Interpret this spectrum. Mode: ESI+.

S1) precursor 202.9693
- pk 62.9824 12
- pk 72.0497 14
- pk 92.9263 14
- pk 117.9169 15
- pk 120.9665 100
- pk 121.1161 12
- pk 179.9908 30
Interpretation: Likely salt cluster ion: C4H6O4Na2K+. Observed at 12.6 min. CE 30.

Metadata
Organism or sample type: Mus musculus
Acquired on: Thermo Q Exactive HF-X Orbitrap
This injection: material: Liver; treatment: fasting 18 h; extract: acetonitrile/methanol/water 4/4/2; genotype: hepatic Pptc7 knockout; method: HILIC positive mode; chromatography: HILIC; Merck ZIC-HILIC (2.1x100 mm, 3.5 μm)
Dataset: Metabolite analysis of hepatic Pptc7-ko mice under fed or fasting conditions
